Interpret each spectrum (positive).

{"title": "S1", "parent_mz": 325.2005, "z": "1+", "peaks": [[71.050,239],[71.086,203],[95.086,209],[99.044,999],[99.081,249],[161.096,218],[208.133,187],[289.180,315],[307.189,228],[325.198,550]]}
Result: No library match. Formula: undetermined. Precursor loses 2 H2O to 289.180. By mass alone: 95.086 C7H11+, 71.086 C5H11+, 71.050 C4H7O+. Eluted at 198 s.

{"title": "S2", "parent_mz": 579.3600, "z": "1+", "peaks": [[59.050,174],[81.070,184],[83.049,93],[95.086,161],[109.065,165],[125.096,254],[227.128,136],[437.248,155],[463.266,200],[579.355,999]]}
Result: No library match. Formula: undetermined. By mass alone: 95.086 C7H11+, 81.070 C6H9+, 59.050 C3H7O+. Eluted at 185 s.

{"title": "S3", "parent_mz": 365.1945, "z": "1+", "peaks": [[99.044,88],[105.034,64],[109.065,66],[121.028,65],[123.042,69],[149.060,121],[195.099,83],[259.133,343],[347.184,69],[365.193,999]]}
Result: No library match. Formula: undetermined. Precursor loses H2O to 347.184. Eluted at 168 s.

{"title": "S4", "parent_mz": 335.2200, "z": "1+", "peaks": [[57.070,26,"C4H9+"],[81.070,36,"C6H9+"],[85.065,31,"C5H9O+"],[95.086,33,"C7H11+"],[107.086,21,"C8H11+"],[125.096,35,"C8H13O+"],[189.112,22,"C9H17O4+"],[280.235,32],[317.208,34,"C18H30NaO3+ (loss of H2O)"],[335.219,999,"C18H32NaO4+ (precursor)"]]}
Result: Ion formula probably C18H32NaO4+. Eluted at 202 s.

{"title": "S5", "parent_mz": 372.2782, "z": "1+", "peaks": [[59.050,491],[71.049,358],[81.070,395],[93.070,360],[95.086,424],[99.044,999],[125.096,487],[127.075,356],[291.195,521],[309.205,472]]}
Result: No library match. Formula: undetermined. By mass alone: 95.086 C7H11+, 93.070 C7H9+, 81.070 C6H9+, 71.049 C4H7O+, 59.050 C3H7O+. Eluted at 174 s.

{"title": "S6", "parent_mz": 227.1283, "z": "1+", "peaks": [[71.050,683,"C4H7O+"],[99.044,999,"C5H7O2+"],[109.101,469,"C8H13+"],[123.081,831,"C8H11O+"],[125.096,348,"C8H13O+"],[133.101,480,"C10H13+ (loss of C2H6O4)"],[151.112,569,"C10H15O+ (loss of C2H4O3)"],[191.143,390],[209.154,999],[227.128,573,"C12H19O4+ (precursor)"]]}
Result: Composition C12H19O4+; not identified further. May be an in-source fragment. Eluted at 187 s.

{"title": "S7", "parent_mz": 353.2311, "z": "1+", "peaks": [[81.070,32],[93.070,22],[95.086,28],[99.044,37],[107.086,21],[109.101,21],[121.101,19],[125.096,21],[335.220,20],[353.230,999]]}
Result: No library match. Formula: undetermined. Precursor loses H2O to 335.220. By mass alone: 121.101 C9H13+, 109.101 C8H13+, 107.086 C8H11+, 95.086 C7H11+, 93.070 C7H9+, 81.070 C6H9+. Eluted at 193 s.

{"title": "S8", "parent_mz": 297.2426, "z": "1+", "peaks": [[67.055,603,"C5H7+"],[71.086,323,"C5H11+"],[81.070,997,"C6H9+"],[95.086,999,"C7H11+"],[105.034,389,"C7H5O+"],[107.086,388,"C8H11+"],[109.101,843,"C8H13+"],[121.101,369,"C9H13+"],[163.075,594],[279.231,494,"C18H31O2+ (loss of H2O)"]]}
Result: A weak lead: FA 18:1;O2, C18H34O4, [M+H-H2O]+. Eluted at 199 s.

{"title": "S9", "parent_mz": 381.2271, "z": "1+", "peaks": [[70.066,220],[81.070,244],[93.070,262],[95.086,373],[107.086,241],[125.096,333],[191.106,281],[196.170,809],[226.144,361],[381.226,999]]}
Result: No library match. Formula: undetermined. By mass alone: 107.086 C8H11+, 95.086 C7H11+, 93.070 C7H9+, 81.070 C6H9+, 70.066 C4H8N+. Eluted at 192 s.

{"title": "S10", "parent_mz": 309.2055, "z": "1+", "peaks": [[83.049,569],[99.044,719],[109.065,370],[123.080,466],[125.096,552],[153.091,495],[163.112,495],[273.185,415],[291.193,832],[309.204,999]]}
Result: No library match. Formula: undetermined. Precursor loses 2 H2O to 273.185. Eluted at 171 s.

{"title": "S11", "parent_mz": 245.1381, "z": "1+", "peaks": [[55.055,276,"C4H7+"],[83.086,353,"C6H11+"],[97.101,576,"C7H13+"],[107.086,294,"C8H11+"],[125.096,648,"C8H13O+"],[184.093,707],[189.112,584,"C9H17O4+ (loss of C3H4O)"],[193.099,999],[202.104,643],[245.138,770,"C12H21O5+ (precursor)"]]}
Result: Composition C12H21O5+; not identified further. This scan alone may not settle the call. Eluted at 187 s.

{"title": "S12", "parent_mz": 674.5106, "z": "1+", "peaks": [[69.070,287,"C5H9+"],[81.070,120,"C6H9+"],[83.086,194,"C6H11+"],[89.060,999,"C4H9O2+"],[95.086,126,"C7H11+"],[97.101,212,"C7H13+"],[109.101,96,"C8H13+"],[111.117,195,"C8H15+"],[133.086,623,"C6H13O3+"],[177.112,203,"C8H17O4+"]]}
Result: [M+NH4]+ of C33H68O12; a weak lead is CCCCCCCCCCCOCCOCCOCCOCCOCCOCCOCCOCCOCCOCCOCCO or something close to it. Eluted at 212 s.

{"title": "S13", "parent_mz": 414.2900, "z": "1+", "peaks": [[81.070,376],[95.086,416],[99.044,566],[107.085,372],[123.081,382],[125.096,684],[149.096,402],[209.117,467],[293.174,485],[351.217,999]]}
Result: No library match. Formula: undetermined. By mass alone: 107.085 C8H11+, 95.086 C7H11+, 81.070 C6H9+. Eluted at 171 s.

{"title": "S14", "parent_mz": 311.2210, "z": "1+", "peaks": [[71.086,454,"C5H11+"],[95.086,425,"C7H11+"],[99.080,420,"C6H11O+"],[100.022,482],[116.017,371],[118.032,416],[125.096,401,"C8H13O+"],[166.956,949],[275.200,470,"C18H27O2+ (loss of 2 H2O)"],[293.210,999,"C18H29O3+ (loss of H2O)"]]}
Result: Ion formula probably C18H31O4+. Eluted at 192 s.

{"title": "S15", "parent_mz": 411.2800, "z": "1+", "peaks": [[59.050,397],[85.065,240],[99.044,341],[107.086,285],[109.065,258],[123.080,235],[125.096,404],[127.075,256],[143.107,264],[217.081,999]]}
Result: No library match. Formula: undetermined. By mass alone: 107.086 C8H11+, 59.050 C3H7O+. Eluted at 166 s.

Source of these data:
Organism: Homo sapiens
Instrument: Q Exactive
Study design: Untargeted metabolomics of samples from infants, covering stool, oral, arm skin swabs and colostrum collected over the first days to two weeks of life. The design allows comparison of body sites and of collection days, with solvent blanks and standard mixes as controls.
This injection: extract: ethanol-water (9:1); method: C18 reverse phase, positive ESI, Q Exactive; material: oral cavity swab; time: day 6
Repository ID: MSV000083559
